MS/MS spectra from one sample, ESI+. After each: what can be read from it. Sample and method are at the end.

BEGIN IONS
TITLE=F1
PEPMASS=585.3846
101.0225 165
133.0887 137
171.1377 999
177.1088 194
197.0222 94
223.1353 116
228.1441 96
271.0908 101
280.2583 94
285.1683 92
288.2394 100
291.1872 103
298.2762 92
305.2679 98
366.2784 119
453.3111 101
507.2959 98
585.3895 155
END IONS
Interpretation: Best ion formula, uncertain: C28H57O12+. A better scan would help confirm this. Elutes at 5.1 min.
Peak formulas, by exact mass: 101.0225 C4H5O3+; 171.1377 C10H19O2+; 285.1683 C15H25O5+; 305.2679 C17H37O4+; 585.3895 C28H57O12+ (precursor)
Candidates for C28H56O12 [M+H]+, with the chance of each: CCCCCCCC(=O)OCCOCCOCCOCCOCCOCCOCCOCCOCCOCCO: 0.07; CCCCC(CC)C(=O)OCCOCCOCCOCCOCCOCCOCCOCCOCCOCCO: 0.04; none of these: 0.89

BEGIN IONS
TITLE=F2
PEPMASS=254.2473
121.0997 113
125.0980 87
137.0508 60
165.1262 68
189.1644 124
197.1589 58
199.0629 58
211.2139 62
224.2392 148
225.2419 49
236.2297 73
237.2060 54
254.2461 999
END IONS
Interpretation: Best ion formula, uncertain: C16H32NO+. Elutes at 5.1 min.

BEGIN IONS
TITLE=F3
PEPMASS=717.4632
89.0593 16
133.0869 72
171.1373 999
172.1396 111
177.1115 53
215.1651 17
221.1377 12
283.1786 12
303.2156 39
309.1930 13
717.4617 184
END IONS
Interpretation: [M+H]+ of C34H68O15, probably CCCCCCCC(=O)OCCOCCOCCOCCOCCOCCOCCOCCOCCOCCOCCOCCOCCO. Class: Fatty Acyls. Elutes at 5.1 min.
Peak formulas, by exact mass: 133.0869 C6H13O3+ from *CCOCCOCCO; 171.1373 C10H19O2+ from *CCOC(=O)CCCCCCC; 177.1115 C8H17O4+ from *CCOCCOCCOCCO; 717.4617 C34H69O15+ (precursor)
Candidates for C34H68O15 [M+H]+, with the chance of each: CCCCCCCC(=O)OCCOCCOCCOCCOCCOCCOCCOCCOCCOCCOCCOCCOCCO: 0.75; none of these: 0.25

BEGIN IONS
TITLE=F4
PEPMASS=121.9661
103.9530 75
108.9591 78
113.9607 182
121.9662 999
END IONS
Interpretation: Likely inorganic or metal-containing ion. Elutes at 5.2 min.

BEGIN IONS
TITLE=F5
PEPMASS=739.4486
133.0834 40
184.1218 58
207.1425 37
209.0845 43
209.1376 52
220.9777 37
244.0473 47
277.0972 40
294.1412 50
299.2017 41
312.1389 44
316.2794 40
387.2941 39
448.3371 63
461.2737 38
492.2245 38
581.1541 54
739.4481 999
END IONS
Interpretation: Tentatively CCCCCCCC(=O)OCCOCCOCCOCCOCCOCCOCCOCCOCCOCCOCCOCCOCCO (C34H68O15, [M+Na]+). This ion alone may not settle the call. Elutes at 5.1 min.
Peak formulas, by exact mass: 209.1376 C9H21O5+; 220.9777 C2H5O12+; 299.2017 C20H27O2+; 461.2737 C21H42NaO9+; 739.4481 C34H68NaO15+ (precursor)

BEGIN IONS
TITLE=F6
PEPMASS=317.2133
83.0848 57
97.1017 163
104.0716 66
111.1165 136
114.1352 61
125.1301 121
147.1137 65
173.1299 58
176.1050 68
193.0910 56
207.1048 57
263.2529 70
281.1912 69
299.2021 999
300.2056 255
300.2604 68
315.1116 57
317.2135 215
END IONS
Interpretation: C20H29O3+; most likely C20H28O3 as [M+H]+. No structure assigned. A better scan would help confirm this. Elutes at 5.1 min.
Peak formulas, by exact mass: 83.0848 C6H11+; 97.1017 C7H13+; 111.1165 C8H15+; 281.1912 C20H25O+ loss of 2 H2O; 299.2021 C20H27O2+ loss of H2O; 317.2135 C20H29O3+ (precursor)
Candidates for C20H28O3 [M+H]+, with the chance of each: Gestronol, CC(=O)C1(O)CCC2C3CCC4=CC(=O)CCC4C3CCC21C: 0.26; none of these: 0.74

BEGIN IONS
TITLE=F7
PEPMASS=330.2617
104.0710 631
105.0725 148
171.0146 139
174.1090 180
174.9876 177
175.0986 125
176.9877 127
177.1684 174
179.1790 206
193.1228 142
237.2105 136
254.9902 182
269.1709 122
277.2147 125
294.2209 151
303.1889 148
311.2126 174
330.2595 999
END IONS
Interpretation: By mass alone: 104.0710 C4H10NO2+. Tentative formulas, best first: C18H36NO4+ (score 0.09, explains 30%). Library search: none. Elutes at 5.2 min.

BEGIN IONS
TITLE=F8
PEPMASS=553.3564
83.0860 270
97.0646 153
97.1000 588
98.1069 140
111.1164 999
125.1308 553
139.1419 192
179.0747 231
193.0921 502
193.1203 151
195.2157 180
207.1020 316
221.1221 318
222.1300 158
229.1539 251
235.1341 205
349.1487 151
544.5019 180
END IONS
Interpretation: By mass alone: 111.1164 C8H15+, 97.1000 C7H13+, 83.0860 C6H11+. Formula: undetermined. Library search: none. Elutes at 5.1 min.

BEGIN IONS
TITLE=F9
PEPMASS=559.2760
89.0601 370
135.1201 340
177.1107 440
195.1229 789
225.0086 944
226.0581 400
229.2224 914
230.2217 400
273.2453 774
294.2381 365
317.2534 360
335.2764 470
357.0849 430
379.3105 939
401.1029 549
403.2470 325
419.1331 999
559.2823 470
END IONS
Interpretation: The ion is C24H47O12S+. A better scan would help confirm this. Much of the strong signal is not assigned to this ion. Elutes at 5.1 min.

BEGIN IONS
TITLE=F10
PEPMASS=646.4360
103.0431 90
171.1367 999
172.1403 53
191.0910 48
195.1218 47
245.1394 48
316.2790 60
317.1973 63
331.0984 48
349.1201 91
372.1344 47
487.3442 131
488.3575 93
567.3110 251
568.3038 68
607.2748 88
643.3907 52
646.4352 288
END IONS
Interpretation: Tentatively CCCCCCCC(=O)OCCOCCOCCOCCOCCOCCOCCOCCOCCOCCOCCO (C30H60O13, [M+NH4]+). Class: Fatty Acyls. A better scan would help confirm this. Elutes at 5.1 min.
Peak formulas, by exact mass: 171.1367 C10H19O2+; 191.0910 C8H15O5+; 195.1218 C8H19O5+; 245.1394 C12H21O5+; 317.1973 C16H29O6+; 646.4352 C30H64NO13+ (precursor)
Candidates for C30H60O13 [M+NH4]+, with the chance of each: CCCCCCCC(=O)OCCOCCOCCOCCOCCOCCOCCOCCOCCOCCOCCO: 0.68; CCCCC(CC)C(=O)OCCOCCOCCOCCOCCOCCOCCOCCOCCOCCOCCO: 0.07; none of these: 0.25

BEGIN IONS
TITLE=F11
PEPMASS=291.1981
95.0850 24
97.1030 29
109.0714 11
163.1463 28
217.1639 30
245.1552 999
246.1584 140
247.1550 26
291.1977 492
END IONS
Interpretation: Losses from the precursor: C2H6O to 245.1552. Tentative formulas, best first: C15H31O3S+ (score 0.24, explains 50%). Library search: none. Elutes at 5.2 min.

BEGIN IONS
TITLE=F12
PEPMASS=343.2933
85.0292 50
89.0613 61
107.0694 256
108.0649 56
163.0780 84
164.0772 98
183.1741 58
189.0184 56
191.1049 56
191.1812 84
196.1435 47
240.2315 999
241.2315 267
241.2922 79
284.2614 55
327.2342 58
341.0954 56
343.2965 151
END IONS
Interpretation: Best ion formula, uncertain: C19H39N2O3+. Elutes at 5.2 min.
Peak formulas, by exact mass: 85.0292 C4H5O2+; 107.0694 C4H11O3+; 108.0649 C3H10NO3+; 183.1741 C12H23O+ loss of C7H16N2O2; 240.2315 C15H30NO+ loss of C4H9NO2; 343.2965 C19H39N2O3+ (precursor)

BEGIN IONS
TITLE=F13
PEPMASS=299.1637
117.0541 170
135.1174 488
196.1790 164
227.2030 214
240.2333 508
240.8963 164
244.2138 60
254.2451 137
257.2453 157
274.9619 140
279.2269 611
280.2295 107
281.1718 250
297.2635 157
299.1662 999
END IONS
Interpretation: Best ion formula, uncertain: C19H23O3+. A better scan would help confirm this. Elutes at 5.2 min.

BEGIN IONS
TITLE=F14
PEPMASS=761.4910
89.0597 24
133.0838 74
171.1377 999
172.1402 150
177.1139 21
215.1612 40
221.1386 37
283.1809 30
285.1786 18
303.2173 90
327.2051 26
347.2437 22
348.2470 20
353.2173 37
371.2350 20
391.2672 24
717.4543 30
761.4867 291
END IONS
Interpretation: Tentatively CCCCCCCC(=O)OCCOCCOCCOCCOCCOCCOCCOCCOCCOCCOCCOCCOCCOCCO (C36H72O16, [M+H]+). Class: Fatty Acyls. Elutes at 5.1 min.
Peak formulas, by exact mass: 171.1377 C10H19O2+; 303.2173 C16H31O5+; 761.4867 C36H73O16+ (precursor)
Candidates for C36H72O16 [M+H]+, with the chance of each: CCCCCCCC(=O)OCCOCCOCCOCCOCCOCCOCCOCCOCCOCCOCCOCCOCCOCCO: 0.66; CCCCC(CC)C(=O)OCCOCCOCCOCCOCCOCCOCCOCCOCCOCCOCCOCCOCCOCCO: 0.06; none of these: 0.28

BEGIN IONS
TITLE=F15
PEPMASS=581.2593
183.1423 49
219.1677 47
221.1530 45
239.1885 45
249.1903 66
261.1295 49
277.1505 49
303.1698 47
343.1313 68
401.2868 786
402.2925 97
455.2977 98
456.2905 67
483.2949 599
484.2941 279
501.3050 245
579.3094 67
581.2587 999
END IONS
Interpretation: Best ion formula, uncertain: C24H46NaO12S+. Elutes at 5.1 min.
Peak formulas, by exact mass: 221.1530 C14H21O2+; 455.2977 C23H44NaO7+ loss of CH2O5S; 483.2949 C24H44NaO8+ loss of H2O4S; 501.3050 C24H46NaO9+ loss of SO3; 581.2587 C24H46NaO12S+ (precursor)

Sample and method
Organism: Homo sapiens
Instrument: maXis
Preparation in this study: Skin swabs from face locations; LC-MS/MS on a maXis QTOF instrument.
Treatment: Colgate facial cleanser
Material: facial skin swab
Time: day 14, 88 hours after use
Project: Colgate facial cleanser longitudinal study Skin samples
